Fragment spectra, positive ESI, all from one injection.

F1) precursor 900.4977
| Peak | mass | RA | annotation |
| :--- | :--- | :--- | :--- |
| 1 | 900.494 | 100 | C45H74NO17+ precursor |
| 2 | 898.366 | 2 |  |
| 3 | 677.999 | 2 |  |
| 4 | 577.394 | 3 | C30H57O10+ |
| 5 | 576.388 | 3 | C33H54NO7+ |
| 6 | 489.942 | 2 |  |
| 7 | 454.500 | 3 | C30H64NO+ |
| 8 | 415.341 | 3 | C24H47O5+ |
| 9 | 414.339 | 3 | C27H44NO2+ |
| 10 | 396.324 | 4 | C27H42NO+ |
| 11 | 386.350 | 3 |  |
| 12 | 312.123 | 4 | C18H18NO4+ |
| 13 | 290.251 | 2 |  |
| 14 | 267.224 | 3 |  |
| 15 | 256.217 | 3 | C19H28+• |
| 16 | 255.209 | 14 | C19H27+ |
| 17 | 244.091 | 2 |  |
| 18 | 215.187 | 3 |  |
| 19 | 182.158 | 3 |  |
| 20 | 179.051 | 2 |  |
| 21 | 166.121 | 2 |  |
| 22 | 161.135 | 2 |  |
Best ion formula, uncertain: C45H74NO17+. Elutes at 3.5 min.

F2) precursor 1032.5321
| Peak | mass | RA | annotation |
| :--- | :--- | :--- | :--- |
| 1 | 1032.532 | 100 | C50H82NO21+ precursor |
| 2 | 998.047 | 4 |  |
| 3 | 809.059 | 3 |  |
| 4 | 744.182 | 3 |  |
| 5 | 555.280 | 3 |  |
| 6 | 483.078 | 5 |  |
| 7 | 473.197 | 4 | C29H29O6+ |
| 8 | 436.278 | 3 | C32H36O+• |
| 9 | 416.364 | 3 | C28H48O2+• |
| 10 | 415.337 | 4 |  |
| 11 | 414.335 | 9 | C27H44NO2+ |
| 12 | 397.314 | 4 |  |
| 13 | 396.328 | 15 | C27H42NO+ |
| 14 | 389.948 | 5 |  |
| 15 | 335.181 | 3 | C26H23+ |
| 16 | 325.144 | 5 | C20H21O4+ |
| 17 | 256.214 | 3 |  |
| 18 | 255.209 | 7 | C19H27+ |
| 19 | 251.132 | 5 |  |
| 20 | 241.077 | 3 |  |
| 21 | 235.197 | 3 |  |
| 22 | 234.186 | 4 | C15H24NO+ |
Best ion formula, uncertain: C50H82NO21+. Class: Steroids and steroid derivatives. Elutes at 3.5 min.

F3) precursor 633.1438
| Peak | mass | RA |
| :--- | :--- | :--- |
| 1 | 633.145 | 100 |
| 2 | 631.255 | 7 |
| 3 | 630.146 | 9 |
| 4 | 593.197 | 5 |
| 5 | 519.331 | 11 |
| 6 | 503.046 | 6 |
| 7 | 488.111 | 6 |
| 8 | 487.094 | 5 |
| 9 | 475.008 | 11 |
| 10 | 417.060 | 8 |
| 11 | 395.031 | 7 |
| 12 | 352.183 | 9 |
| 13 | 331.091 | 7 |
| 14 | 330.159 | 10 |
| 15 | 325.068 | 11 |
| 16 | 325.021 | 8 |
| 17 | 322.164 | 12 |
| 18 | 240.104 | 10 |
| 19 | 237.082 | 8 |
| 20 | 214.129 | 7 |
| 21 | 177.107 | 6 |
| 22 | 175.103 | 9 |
Ion formula C27H30NaO16+; adduct and structure open. Another ion of the same compound would help confirm this. Elutes at 3.0 min.

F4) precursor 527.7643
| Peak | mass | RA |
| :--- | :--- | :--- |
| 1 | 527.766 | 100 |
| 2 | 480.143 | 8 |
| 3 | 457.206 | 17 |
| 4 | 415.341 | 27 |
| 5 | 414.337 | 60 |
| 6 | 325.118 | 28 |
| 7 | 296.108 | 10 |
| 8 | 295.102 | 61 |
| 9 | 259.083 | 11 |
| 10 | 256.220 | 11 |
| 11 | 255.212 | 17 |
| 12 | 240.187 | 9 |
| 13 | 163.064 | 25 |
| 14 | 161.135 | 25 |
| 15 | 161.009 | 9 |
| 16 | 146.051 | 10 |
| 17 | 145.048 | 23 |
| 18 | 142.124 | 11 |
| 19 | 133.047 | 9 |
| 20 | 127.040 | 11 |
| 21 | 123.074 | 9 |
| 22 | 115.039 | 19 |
Small ions: 115.039 C5H7O3+. Elutes at 3.5 min.

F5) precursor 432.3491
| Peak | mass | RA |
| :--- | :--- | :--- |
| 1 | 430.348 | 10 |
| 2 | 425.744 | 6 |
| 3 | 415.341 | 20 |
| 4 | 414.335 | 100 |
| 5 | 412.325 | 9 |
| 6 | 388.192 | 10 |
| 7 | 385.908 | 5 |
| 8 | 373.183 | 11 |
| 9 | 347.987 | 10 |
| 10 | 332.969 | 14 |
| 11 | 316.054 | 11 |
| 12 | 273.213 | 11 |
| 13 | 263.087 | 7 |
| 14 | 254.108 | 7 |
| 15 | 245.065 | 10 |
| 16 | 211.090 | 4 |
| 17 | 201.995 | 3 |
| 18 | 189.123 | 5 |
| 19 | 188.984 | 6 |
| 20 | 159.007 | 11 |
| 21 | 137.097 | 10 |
Tentative formulas, best first: C27H46NO3+ (score 0.83, explains 31%). If right, neutral C27H45NO3, [M+H]+. Under C27H46NO3+: peaks explained: 414.335 C27H44NO2+, 137.097 C9H13O+. Elutes at 3.3 min.

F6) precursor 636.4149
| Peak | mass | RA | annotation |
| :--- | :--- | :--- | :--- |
| 1 | 636.410 | 100 | C35H58NO9+ precursor |
| 2 | 620.425 | 3 |  |
| 3 | 618.413 | 6 |  |
| 4 | 578.411 | 6 |  |
| 5 | 577.400 | 19 | C33H55NO7+• |
| 6 | 576.388 | 55 | C33H54NO7+ (C2H4O2 lost) |
| 7 | 559.373 | 6 | C29H53NO9+• |
| 8 | 558.385 | 6 |  |
| 9 | 548.365 | 5 |  |
| 10 | 547.357 | 11 |  |
| 11 | 535.010 | 4 |  |
| 12 | 436.281 | 4 |  |
| 13 | 435.276 | 11 | C25H39O6+ |
| 14 | 367.291 | 4 |  |
| 15 | 257.233 | 4 |  |
| 16 | 256.213 | 11 |  |
| 17 | 255.210 | 44 | C19H27+ |
| 18 | 194.152 | 4 |  |
| 19 | 177.059 | 3 |  |
| 20 | 163.113 | 8 |  |
| 21 | 149.091 | 9 |  |
| 22 | 131.083 | 4 |  |
C35H58NO9+; most likely C35H57NO9 as [M+H]+. No structure assigned. Class: Steroids and steroid derivatives. A better scan would help confirm this. Elutes at 3.7 min.
Structure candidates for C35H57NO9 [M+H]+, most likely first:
CC(=O)OC1CC(C)CNC12OC1CC3C4CCC5CC(OC6OC(CO)C(O)C(O)C6O)CCC5(C)C4CCC3(C)C1C2C (in silico) 15%
other 85%

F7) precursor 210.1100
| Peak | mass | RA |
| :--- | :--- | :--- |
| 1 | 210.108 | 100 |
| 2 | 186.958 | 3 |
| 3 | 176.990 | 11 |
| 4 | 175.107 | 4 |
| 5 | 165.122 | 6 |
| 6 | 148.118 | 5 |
Ion formula C9H17NNaO3+; adduct and structure open. Another ion of the same compound would help confirm this. Elutes at 2.7 min.

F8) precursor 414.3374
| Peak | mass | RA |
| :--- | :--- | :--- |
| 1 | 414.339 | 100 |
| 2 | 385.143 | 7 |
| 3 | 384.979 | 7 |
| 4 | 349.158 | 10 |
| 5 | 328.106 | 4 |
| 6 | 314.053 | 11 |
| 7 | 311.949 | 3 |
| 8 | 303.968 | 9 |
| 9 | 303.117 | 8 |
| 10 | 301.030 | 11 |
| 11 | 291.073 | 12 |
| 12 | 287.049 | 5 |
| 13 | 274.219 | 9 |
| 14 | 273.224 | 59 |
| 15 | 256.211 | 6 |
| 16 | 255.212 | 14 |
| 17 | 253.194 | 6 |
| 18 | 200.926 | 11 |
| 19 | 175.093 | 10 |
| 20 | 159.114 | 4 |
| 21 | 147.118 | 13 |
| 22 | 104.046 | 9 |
Best ion formula, uncertain: C27H44NO2+. Elutes at 3.5 min.

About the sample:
Mass spectrometer: maXis
Sample: run type: blank
Title: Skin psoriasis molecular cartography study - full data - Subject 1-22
Tags: Skin, Psoriasis
Repository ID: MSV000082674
